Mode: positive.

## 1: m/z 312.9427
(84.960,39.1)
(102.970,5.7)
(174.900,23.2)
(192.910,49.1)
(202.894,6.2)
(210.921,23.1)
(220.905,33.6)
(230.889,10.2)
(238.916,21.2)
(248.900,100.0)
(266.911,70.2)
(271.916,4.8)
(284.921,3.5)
Reads as inorganic or metal-containing ion. tR 10.3 min.

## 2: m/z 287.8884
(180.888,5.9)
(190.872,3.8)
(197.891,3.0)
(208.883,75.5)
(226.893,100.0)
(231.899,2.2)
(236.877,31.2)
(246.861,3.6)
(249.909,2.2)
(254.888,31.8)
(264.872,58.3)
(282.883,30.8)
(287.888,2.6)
Reads as inorganic or metal-containing ion. tR 10.3 min.

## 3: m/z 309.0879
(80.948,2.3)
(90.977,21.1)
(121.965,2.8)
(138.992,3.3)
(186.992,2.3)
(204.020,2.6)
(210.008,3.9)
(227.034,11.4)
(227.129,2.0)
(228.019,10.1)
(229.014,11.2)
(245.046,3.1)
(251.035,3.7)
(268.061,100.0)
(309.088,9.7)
Formula candidates: C17H13N2O4+ (score 0.18, explains 46%). tR 10.2 min.

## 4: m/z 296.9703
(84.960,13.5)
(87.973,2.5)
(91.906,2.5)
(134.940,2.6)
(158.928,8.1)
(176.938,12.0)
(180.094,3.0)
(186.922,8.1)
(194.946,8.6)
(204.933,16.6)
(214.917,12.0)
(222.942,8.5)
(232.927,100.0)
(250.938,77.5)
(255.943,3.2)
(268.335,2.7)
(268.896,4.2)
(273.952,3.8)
Reads as inorganic or metal-containing ion. tR 10.3 min.

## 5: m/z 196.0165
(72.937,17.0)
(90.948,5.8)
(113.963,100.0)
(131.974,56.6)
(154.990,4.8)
Reads as inorganic or metal-containing ion. tR 10.3 min.

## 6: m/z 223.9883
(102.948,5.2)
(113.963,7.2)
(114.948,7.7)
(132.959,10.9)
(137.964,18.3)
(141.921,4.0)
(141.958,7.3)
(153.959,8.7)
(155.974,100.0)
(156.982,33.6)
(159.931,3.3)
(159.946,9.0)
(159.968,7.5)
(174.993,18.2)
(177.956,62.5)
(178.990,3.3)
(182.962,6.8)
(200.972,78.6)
Reads as inorganic or metal-containing ion. tR 10.2 min.

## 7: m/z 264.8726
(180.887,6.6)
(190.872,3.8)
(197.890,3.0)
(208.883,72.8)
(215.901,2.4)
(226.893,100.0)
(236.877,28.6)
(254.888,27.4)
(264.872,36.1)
Reads as inorganic or metal-containing ion. tR 10.3 min.

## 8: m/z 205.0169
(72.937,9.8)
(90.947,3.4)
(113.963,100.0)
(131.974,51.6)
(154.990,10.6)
Reads as inorganic or metal-containing ion. tR 10.3 min.

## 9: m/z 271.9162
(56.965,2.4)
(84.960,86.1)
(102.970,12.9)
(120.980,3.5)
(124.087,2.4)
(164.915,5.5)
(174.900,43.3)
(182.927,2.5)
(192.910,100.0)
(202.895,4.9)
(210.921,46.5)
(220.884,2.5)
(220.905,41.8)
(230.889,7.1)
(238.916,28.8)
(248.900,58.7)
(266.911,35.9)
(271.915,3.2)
Reads as inorganic or metal-containing ion. tR 10.3 min.

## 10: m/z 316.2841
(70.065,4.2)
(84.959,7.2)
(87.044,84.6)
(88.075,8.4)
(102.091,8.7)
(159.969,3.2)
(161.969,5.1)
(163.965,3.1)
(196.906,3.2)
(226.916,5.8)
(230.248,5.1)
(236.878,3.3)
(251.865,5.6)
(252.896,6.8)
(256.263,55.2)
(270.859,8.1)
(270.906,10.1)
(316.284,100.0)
Ion C18H38NO3+, likely [M+H]+ of C18H37NO3; structure open. tR 10.2 min.
Assigned peaks: 70.065 = C4H8N+; 87.044 = C4H7O2+; 88.075 = C4H10NO+; 102.091 = C5H12NO+; 230.248 = C14H32NO+ (C4H6O2 lost); 256.263 = C16H34NO+ (C2H4O2 lost); 316.284 = C18H38NO3+ precursor
Ranked candidates for C18H37NO3 [M+H]+: 2-[dodecyl(2-hydroxyethyl)amino]ethyl acetate, CCCCCCCCCCCCN(CCO)CCOC(C)=O (0.49); none of these (0.51)

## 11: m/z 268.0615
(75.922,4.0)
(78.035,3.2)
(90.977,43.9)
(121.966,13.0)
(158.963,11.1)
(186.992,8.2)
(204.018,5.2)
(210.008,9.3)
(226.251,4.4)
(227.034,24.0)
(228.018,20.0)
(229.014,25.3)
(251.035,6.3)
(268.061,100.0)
Probably not a sample metabolite as such: iron adduct ion, FeC9H16N4O2+. tR 10.2 min.

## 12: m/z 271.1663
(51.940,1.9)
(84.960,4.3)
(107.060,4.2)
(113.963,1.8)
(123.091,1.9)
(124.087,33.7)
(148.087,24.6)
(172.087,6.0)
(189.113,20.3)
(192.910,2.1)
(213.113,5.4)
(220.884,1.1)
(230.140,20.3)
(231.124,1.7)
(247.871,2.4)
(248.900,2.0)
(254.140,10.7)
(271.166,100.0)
Best ion formula, uncertain: C14H19N6+. tR 10.2 min.
Assigned peaks: 107.060 = C6H7N2+ (C8H12N4 lost); 123.091 = C7H11N2+ (C7H8N4 lost); 124.087 = C6H10N3+ (C8H9N3 lost); 148.087 = C8H10N3+ (C6H9N3 lost); 172.087 = C10H10N3+ (C4H9N3 lost); 189.113 = C10H13N4+ (C4H6N2 lost); 213.113 = C12H13N4+ (C2H6N2 lost); 230.140 = C12H16N5+ (C2H3N lost); 254.140 = C14H16N5+ (NH3 lost); 271.166 = C14H19N6+ precursor

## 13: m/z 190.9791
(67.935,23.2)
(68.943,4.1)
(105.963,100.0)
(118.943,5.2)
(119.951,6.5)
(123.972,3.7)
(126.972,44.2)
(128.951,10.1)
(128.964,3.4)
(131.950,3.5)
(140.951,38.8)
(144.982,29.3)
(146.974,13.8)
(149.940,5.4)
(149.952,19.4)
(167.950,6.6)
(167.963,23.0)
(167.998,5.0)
Reads as inorganic or metal-containing ion. tR 10.3 min.

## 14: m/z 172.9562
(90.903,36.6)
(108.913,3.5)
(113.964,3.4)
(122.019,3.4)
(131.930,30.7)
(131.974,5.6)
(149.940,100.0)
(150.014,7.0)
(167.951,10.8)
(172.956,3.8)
Reads as inorganic or metal-containing ion. tR 10.3 min.

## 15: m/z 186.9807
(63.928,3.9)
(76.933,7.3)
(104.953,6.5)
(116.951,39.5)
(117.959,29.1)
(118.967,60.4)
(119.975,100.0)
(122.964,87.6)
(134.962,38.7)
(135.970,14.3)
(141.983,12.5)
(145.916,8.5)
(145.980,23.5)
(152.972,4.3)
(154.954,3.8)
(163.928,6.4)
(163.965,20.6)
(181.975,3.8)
Reads as inorganic or metal-containing ion. tR 10.3 min.

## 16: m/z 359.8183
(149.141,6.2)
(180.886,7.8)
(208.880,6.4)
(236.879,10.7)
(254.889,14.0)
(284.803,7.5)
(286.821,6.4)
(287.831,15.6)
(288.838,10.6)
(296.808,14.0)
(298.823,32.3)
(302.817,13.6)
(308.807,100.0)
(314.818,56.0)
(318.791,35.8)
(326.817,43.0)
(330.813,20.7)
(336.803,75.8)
Reads as inorganic or metal-containing ion. tR 10.3 min.

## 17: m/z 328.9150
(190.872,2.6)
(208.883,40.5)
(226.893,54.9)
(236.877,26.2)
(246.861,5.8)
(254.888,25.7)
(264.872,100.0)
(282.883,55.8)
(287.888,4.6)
Reads as inorganic or metal-containing ion. tR 10.3 min.

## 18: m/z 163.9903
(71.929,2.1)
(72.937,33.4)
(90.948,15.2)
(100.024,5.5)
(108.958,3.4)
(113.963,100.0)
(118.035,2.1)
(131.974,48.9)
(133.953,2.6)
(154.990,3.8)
Reads as inorganic or metal-containing ion. tR 10.3 min.

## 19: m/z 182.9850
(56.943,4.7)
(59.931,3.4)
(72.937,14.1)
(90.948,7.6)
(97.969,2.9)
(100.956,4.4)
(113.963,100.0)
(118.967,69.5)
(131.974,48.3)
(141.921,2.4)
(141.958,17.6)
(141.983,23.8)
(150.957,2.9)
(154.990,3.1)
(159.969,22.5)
Probably not a sample metabolite as such: iron adduct ion, FeC5H7N2O2+. tR 10.3 min.

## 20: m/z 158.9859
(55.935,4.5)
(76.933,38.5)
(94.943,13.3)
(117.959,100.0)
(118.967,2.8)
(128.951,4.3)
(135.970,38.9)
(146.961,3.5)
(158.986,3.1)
Reads as inorganic or metal-containing ion. tR 10.3 min.

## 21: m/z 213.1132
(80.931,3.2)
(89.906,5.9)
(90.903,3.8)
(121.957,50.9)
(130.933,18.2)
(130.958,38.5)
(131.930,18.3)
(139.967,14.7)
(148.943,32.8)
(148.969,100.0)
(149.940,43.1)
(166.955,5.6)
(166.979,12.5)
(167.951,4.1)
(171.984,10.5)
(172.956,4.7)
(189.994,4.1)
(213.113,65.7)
Reads as inorganic or metal-containing ion. tR 10.2 min.

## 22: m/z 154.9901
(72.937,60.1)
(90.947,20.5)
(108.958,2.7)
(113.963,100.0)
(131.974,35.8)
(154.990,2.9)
Reads as inorganic or metal-containing ion. tR 10.3 min.

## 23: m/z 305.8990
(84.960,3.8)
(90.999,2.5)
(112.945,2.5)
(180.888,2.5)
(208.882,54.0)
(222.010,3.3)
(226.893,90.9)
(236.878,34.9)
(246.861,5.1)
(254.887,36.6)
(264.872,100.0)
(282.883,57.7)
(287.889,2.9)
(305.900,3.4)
Reads as inorganic or metal-containing ion. tR 10.3 min.

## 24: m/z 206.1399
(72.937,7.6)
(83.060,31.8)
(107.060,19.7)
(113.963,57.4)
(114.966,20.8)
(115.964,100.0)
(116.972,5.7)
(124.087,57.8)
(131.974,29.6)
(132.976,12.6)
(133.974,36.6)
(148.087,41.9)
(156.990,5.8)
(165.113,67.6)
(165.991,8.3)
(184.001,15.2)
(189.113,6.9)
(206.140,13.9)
Composition C10H16N5+; not identified further. Much of the strong signal is not assigned to this ion. tR 10.2 min.

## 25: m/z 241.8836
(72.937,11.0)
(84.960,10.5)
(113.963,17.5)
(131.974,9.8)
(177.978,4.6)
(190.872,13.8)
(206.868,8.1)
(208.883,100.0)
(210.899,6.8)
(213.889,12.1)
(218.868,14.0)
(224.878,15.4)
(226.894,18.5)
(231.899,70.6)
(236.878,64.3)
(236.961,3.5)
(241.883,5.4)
Reads as inorganic or metal-containing ion. tR 10.3 min.

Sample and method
Instrument: Q Exactive
Preparation in this study: Pills extracted in methanol-water (1:1); reverse-phase C18 UHPLC, Q Exactive, positive-mode electrospray; three replicate measurements per pill.
Method: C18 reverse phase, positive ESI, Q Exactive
Material: drug tablet or capsule
Treatment: Amoxicillin
Extract: methanol-water (1:1)
Drug class: beta-lactam
Project: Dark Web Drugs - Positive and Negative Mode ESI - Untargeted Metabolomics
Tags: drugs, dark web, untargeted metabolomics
